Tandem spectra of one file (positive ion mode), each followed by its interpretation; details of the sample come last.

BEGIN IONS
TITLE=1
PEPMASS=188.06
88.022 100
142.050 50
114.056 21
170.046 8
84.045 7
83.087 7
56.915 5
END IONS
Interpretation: Small ions: 84.045 C4H6NO+, 83.087 C6H11+. Retention time: 14.6 min.

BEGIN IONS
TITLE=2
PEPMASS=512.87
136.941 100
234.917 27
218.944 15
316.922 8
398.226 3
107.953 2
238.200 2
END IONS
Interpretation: Likely inorganic or metal-containing ion. Retention time: 15.0 min.

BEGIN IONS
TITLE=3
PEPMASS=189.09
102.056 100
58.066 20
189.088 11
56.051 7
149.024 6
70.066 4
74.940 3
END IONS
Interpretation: Small ions: 58.066 C3H8N+, 56.051 C3H6N+. Retention time: 14.1 min.

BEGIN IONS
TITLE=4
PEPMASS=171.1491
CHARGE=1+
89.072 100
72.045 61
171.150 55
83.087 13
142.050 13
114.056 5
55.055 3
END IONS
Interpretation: Small ions: 89.072 C3H9N2O+, 83.087 C6H11+, 72.045 C3H6NO+. Retention time: 14.6 min.

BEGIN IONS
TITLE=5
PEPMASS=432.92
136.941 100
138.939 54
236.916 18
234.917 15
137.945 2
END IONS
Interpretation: Likely inorganic or metal-containing ion. Retention time: 15.1 min.

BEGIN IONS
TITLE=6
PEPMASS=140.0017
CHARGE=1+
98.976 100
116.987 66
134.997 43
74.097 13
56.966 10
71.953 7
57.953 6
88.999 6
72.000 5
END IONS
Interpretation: Likely inorganic or metal-containing ion. Retention time: 14.6 min.

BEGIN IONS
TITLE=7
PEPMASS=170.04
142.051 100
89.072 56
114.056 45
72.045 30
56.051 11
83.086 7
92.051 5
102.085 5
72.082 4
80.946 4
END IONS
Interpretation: Small ions: 92.051 C6H6N+, 56.051 C3H6N+. Retention time: 14.6 min.

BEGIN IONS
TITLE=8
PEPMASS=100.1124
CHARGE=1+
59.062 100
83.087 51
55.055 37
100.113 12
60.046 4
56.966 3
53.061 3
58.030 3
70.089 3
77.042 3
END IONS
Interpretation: Small ions: 83.087 C6H11+, 55.055 C4H7+. Retention time: 14.5 min.

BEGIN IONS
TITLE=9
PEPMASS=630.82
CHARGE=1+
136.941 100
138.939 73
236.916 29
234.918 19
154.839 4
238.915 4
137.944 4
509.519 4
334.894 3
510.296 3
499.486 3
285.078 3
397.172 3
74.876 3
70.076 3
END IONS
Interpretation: Likely inorganic or metal-containing ion. Retention time: 14.8 min.

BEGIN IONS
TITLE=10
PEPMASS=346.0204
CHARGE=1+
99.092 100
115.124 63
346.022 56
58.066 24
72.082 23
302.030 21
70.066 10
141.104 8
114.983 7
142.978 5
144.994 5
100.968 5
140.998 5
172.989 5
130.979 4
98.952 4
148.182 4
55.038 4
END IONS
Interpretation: Small ions: 141.104 C7H13N2O+, 115.124 C6H15N2+, 99.092 C5H11N2+, 72.082 C4H10N+, 70.066 C4H8N+, 58.066 C3H8N+. Retention time: 14.5 min.

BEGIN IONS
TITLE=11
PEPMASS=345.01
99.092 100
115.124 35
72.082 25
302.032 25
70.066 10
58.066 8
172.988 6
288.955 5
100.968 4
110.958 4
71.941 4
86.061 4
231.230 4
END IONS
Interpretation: Small ions: 115.124 C6H15N2+, 99.092 C5H11N2+, 72.082 C4H10N+, 70.066 C4H8N+, 58.066 C3H8N+. Retention time: 14.5 min.

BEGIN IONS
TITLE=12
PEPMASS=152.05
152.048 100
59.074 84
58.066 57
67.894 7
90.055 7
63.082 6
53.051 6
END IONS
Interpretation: Small ions: 90.055 C3H8NO2+, 58.066 C3H8N+. Retention time: 14.6 min.

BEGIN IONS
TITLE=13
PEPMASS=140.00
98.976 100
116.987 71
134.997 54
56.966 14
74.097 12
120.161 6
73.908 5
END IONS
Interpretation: Likely inorganic or metal-containing ion. Retention time: 14.4 min.

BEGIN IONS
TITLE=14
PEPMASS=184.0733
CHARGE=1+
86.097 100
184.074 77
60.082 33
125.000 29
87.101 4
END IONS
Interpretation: Small ions: 86.097 C5H12N+, 60.082 C3H10N+. Retention time: 14.1 min.

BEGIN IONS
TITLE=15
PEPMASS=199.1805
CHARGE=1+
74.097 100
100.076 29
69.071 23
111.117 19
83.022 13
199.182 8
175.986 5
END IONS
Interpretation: Small ions: 111.117 C8H15+, 100.076 C5H10NO+, 74.097 C4H12N+, 69.071 C5H9+. Retention time: 14.1 min.

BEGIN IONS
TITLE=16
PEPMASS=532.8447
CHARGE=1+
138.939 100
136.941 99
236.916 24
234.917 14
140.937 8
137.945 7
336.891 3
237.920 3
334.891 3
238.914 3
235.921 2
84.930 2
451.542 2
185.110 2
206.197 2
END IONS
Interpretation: Likely inorganic or metal-containing ion. Retention time: 15.2 min.

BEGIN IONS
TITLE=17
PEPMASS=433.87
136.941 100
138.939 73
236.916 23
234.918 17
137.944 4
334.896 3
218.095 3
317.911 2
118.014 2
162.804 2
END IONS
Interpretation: Likely inorganic or metal-containing ion. Retention time: 14.9 min.

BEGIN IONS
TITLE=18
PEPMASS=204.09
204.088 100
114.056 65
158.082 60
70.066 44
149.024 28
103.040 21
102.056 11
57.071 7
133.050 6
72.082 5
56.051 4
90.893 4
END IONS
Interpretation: Small ions: 72.082 C4H10N+, 70.066 C4H8N+, 57.071 C4H9+. Retention time: 14.5 min.

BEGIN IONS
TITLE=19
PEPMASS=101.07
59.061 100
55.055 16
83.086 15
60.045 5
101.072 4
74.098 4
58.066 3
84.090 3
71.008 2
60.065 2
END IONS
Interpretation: Small ions: 60.045 C2H6NO+, 59.061 C2H7N2+. Retention time: 14.7 min.

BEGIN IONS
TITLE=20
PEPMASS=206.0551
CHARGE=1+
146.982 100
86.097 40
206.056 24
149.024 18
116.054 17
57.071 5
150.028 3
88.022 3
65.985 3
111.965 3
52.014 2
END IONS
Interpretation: No confident match or formula. Retention time: 14.5 min.

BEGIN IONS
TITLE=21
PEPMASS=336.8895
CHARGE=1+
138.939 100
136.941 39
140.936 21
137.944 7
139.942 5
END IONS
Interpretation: Likely inorganic or metal-containing ion. Retention time: 15.2 min.

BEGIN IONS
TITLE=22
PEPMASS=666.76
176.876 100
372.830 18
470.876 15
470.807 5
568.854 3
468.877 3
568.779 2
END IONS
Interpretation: Likely inorganic or metal-containing ion. Retention time: 15.1 min.

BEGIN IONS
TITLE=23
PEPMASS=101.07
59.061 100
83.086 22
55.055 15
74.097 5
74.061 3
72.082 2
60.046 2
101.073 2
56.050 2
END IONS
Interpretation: Small ions: 59.061 C2H7N2+. Retention time: 14.3 min.

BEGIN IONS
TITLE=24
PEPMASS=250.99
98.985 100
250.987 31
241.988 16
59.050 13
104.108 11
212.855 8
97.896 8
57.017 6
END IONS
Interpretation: Likely inorganic or metal-containing ion. Retention time: 14.3 min.

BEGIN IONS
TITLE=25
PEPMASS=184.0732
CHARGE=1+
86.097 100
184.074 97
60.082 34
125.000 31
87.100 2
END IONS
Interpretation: Small ions: 86.097 C5H12N+, 60.082 C3H10N+. Retention time: 14.5 min.

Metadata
Species: Microbacterium_sp
Instrument: Q Exactive
Study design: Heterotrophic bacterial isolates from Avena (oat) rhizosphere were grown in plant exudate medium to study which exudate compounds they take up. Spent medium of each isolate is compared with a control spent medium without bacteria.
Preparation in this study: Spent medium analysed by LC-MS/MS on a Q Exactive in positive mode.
Method: Q Exactive, positive mode, LC-MS/MS
Material: spent medium
Treatment: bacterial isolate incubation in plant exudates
Strain: URHA0036
Title: Avena isolates exudates uptake
